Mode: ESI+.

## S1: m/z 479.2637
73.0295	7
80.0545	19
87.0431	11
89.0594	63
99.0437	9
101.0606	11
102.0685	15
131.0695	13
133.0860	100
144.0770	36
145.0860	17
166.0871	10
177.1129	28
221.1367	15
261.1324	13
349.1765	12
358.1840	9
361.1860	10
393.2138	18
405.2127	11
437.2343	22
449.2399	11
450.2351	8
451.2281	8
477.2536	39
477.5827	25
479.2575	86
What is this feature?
Small ions: 145.0860 C7H13O3+, 144.0770 C5H10N3O2+, 133.0860 C6H13O3+, 99.0437 C5H7O2+, 89.0594 C4H9O2+. Often a marker: 133.0860 (polyethylene glycol unit), 89.0594 (polyethylene glycol unit); isomers are possible. RT = 4.2 min

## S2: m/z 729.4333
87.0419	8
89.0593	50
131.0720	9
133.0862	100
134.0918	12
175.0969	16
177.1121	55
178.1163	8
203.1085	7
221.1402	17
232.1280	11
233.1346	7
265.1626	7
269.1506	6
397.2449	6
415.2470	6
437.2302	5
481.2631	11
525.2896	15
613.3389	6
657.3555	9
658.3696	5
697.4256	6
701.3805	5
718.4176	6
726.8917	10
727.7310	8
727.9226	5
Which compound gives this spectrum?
Small ions: 133.0862 C6H13O3+, 89.0593 C4H9O2+. Often a marker: 133.0862 (polyethylene glycol unit), 89.0593 (polyethylene glycol unit); isomers are possible. RT = 4.2 min

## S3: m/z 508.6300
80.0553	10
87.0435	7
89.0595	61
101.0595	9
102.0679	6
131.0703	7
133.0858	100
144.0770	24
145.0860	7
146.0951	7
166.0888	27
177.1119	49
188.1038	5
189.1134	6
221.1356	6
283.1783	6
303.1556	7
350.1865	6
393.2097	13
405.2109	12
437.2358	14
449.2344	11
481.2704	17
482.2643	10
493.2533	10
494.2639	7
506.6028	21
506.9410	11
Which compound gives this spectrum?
Small ions: 145.0860 C7H13O3+, 144.0770 C5H10N3O2+, 133.0858 C6H13O3+, 131.0703 C6H11O3+, 101.0595 C5H9O2+, 89.0595 C4H9O2+. Often a marker: 133.0858 (polyethylene glycol unit), 89.0595 (polyethylene glycol unit); isomers are possible. RT = 4.2 min

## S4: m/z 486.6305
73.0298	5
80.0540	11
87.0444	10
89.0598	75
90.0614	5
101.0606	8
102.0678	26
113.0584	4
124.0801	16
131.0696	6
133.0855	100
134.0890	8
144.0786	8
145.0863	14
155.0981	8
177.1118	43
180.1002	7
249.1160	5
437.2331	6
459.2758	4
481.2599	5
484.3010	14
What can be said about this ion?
Small ions: 133.0855 C6H13O3+, 89.0598 C4H9O2+, 87.0444 C4H7O2+. Often a marker: 133.0855 (polyethylene glycol unit), 89.0598 (polyethylene glycol unit); isomers are possible. RT = 4.2 min

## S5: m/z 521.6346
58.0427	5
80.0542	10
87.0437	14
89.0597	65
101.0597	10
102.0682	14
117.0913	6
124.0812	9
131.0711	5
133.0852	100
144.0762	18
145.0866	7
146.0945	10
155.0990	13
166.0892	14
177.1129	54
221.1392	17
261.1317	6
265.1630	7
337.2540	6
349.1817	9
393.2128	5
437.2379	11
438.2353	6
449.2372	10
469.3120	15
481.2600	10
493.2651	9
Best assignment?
Small ions: 144.0762 C5H10N3O2+, 117.0913 C6H13O2+, 101.0597 C5H9O2+, 89.0597 C4H9O2+, 87.0437 C4H7O2+. Often a marker: 89.0597 (polyethylene glycol unit); isomers are possible. RT = 4.3 min

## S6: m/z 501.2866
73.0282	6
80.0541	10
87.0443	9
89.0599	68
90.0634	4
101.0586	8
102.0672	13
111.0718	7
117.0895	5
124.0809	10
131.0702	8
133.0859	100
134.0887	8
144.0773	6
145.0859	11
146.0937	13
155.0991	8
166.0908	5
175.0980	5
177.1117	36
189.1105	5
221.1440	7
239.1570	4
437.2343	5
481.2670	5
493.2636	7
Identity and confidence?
Small ions: 145.0859 C7H13O3+, 133.0859 C6H13O3+, 131.0702 C6H11O3+, 89.0599 C4H9O2+, 87.0443 C4H7O2+, 73.0282 C3H5O2+. Often a marker: 133.0859 (polyethylene glycol unit), 89.0599 (polyethylene glycol unit); isomers are possible. Formula candidates: C27H42NaO7+ (score 0.14, explains 59%). RT = 4.2 min

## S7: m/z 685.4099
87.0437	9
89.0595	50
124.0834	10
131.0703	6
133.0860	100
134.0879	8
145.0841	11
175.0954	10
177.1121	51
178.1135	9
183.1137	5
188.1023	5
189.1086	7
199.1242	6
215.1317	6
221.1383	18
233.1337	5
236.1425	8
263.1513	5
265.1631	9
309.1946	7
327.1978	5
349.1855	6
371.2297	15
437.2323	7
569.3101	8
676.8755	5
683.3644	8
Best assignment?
Small ions: 133.0860 C6H13O3+, 131.0703 C6H11O3+, 89.0595 C4H9O2+, 87.0437 C4H7O2+. Often a marker: 133.0860 (polyethylene glycol unit), 89.0595 (polyethylene glycol unit); isomers are possible. RT = 4.2 min

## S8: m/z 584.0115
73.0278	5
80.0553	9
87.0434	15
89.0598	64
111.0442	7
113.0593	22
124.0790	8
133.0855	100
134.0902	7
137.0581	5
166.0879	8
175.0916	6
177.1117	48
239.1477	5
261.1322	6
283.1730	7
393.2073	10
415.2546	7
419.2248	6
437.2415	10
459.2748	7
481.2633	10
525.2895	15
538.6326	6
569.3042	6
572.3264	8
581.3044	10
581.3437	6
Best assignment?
Small ions: 133.0855 C6H13O3+, 113.0593 C6H9O2+, 111.0442 C6H7O2+, 89.0598 C4H9O2+. Often a marker: 133.0855 (polyethylene glycol unit), 89.0598 (polyethylene glycol unit); isomers are possible. RT = 4.3 min

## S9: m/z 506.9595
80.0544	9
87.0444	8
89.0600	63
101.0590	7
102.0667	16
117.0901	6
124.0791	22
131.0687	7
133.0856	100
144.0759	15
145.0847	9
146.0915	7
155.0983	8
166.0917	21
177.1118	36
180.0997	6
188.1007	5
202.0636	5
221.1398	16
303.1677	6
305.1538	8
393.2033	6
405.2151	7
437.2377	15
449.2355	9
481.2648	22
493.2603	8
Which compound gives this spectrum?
Small ions: 133.0856 C6H13O3+, 89.0600 C4H9O2+, 87.0444 C4H7O2+. Often a marker: 133.0856 (polyethylene glycol unit), 89.0600 (polyethylene glycol unit); isomers are possible. RT = 4.2 min

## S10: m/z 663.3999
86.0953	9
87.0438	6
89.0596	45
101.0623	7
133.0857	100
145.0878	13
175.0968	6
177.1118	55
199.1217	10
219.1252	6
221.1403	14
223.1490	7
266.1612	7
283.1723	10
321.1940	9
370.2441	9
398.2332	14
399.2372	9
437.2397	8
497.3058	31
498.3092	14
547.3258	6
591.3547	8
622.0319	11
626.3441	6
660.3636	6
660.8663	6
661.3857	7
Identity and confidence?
Small ions: 133.0857 C6H13O3+, 89.0596 C4H9O2+, 87.0438 C4H7O2+. Often a marker: 133.0857 (polyethylene glycol unit), 89.0596 (polyethylene glycol unit); isomers are possible. RT = 4.2 min

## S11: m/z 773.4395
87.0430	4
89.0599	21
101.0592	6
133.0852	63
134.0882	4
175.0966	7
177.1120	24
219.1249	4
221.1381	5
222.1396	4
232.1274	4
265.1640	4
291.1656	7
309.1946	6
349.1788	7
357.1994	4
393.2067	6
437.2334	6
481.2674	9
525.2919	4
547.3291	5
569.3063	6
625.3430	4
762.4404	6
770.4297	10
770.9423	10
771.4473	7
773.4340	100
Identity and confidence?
Best ion formula, uncertain: C39H65O15+. (p = 0.52). RT = 4.2 min.
Peak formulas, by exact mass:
89.0599 C4H9O2+
101.0592 C5H9O2+
133.0852 C6H13O3+
175.0966 C8H15O4+
177.1120 C8H17O4+
221.1381 C10H21O5+
265.1640 C12H25O6+
349.1788 C23H25O3+
393.2067 C25H29O4+
625.3430 C29H53O14+
773.4340 C39H65O15+ precursor

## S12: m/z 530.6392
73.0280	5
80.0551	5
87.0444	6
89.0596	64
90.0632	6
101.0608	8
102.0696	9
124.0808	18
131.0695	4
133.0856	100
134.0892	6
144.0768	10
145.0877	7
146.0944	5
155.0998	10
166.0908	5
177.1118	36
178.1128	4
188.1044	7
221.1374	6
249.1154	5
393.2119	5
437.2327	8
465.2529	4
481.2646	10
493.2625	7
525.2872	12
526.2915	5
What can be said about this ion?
Small ions: 144.0768 C5H10N3O2+, 133.0856 C6H13O3+, 89.0596 C4H9O2+, 87.0444 C4H7O2+. Often a marker: 133.0856 (polyethylene glycol unit), 89.0596 (polyethylene glycol unit); isomers are possible. RT = 4.3 min

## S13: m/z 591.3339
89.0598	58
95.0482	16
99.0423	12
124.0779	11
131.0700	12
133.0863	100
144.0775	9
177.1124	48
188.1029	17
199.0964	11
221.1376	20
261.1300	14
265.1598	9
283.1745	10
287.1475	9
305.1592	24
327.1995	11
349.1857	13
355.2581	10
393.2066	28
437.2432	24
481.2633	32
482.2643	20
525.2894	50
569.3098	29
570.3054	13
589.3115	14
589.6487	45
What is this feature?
Small ions: 133.0863 C6H13O3+, 131.0700 C6H11O3+, 89.0598 C4H9O2+. Often a marker: 133.0863 (polyethylene glycol unit), 89.0598 (polyethylene glycol unit); isomers are possible. RT = 4.3 min

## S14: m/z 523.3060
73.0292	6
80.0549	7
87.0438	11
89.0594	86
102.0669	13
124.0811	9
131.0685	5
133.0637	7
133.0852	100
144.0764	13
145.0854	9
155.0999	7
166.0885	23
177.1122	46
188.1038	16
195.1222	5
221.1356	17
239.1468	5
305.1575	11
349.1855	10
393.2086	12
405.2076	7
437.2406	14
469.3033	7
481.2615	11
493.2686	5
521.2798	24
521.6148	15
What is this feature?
Small ions: 145.0854 C7H13O3+, 144.0764 C5H10N3O2+, 89.0594 C4H9O2+, 87.0438 C4H7O2+. Often a marker: 89.0594 (polyethylene glycol unit); isomers are possible. RT = 4.3 min

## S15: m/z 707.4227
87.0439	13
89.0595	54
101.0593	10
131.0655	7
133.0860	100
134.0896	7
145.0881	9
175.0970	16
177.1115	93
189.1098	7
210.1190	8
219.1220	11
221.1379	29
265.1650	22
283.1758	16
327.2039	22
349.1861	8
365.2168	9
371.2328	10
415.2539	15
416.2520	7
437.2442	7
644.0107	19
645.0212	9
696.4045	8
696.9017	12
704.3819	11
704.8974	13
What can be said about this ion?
Small ions: 133.0860 C6H13O3+, 101.0593 C5H9O2+, 89.0595 C4H9O2+, 87.0439 C4H7O2+. Often a marker: 133.0860 (polyethylene glycol unit), 89.0595 (polyethylene glycol unit); isomers are possible. RT = 4.2 min

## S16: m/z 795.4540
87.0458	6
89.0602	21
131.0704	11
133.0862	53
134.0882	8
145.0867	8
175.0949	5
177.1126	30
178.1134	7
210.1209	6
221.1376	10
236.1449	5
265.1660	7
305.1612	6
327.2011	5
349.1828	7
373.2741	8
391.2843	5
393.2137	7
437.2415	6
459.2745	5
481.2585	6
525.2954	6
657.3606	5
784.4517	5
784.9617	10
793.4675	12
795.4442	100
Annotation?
Small ions: 133.0862 C6H13O3+, 131.0704 C6H11O3+. Often a marker: 133.0862 (polyethylene glycol unit); isomers are possible. RT = 4.3 min

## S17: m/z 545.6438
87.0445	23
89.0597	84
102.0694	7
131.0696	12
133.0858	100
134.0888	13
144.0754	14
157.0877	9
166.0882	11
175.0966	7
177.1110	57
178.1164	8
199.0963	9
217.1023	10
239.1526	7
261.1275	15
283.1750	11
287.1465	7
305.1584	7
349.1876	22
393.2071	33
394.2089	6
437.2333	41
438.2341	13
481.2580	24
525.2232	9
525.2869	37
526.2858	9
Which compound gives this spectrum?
Small ions: 133.0858 C6H13O3+, 89.0597 C4H9O2+, 87.0445 C4H7O2+. Often a marker: 133.0858 (polyethylene glycol unit), 89.0597 (polyethylene glycol unit); isomers are possible. RT = 4.2 min

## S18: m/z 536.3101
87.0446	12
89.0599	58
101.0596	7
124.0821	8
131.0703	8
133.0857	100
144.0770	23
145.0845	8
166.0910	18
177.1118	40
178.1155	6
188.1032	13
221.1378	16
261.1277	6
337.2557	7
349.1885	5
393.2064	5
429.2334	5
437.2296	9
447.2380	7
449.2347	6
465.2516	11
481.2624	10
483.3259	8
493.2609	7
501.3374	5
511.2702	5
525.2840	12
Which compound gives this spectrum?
Small ions: 144.0770 C5H10N3O2+, 133.0857 C6H13O3+, 131.0703 C6H11O3+, 101.0596 C5H9O2+, 89.0599 C4H9O2+. Often a marker: 133.0857 (polyethylene glycol unit), 89.0599 (polyethylene glycol unit); isomers are possible. RT = 4.3 min

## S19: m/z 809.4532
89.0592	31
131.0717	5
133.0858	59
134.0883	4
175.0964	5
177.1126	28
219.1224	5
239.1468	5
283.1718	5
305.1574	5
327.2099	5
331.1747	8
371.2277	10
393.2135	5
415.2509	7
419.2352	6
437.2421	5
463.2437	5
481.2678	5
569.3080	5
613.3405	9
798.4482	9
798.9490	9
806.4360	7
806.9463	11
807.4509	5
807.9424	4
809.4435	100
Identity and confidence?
Small ions: 133.0858 C6H13O3+, 89.0592 C4H9O2+. Often a marker: 133.0858 (polyethylene glycol unit), 89.0592 (polyethylene glycol unit); isomers are possible. RT = 4.2 min

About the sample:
Organism or sample type: Homo sapiens
Mass spectrometer: maXis
Material: feces
Clinical group: Crohn's disease
Study: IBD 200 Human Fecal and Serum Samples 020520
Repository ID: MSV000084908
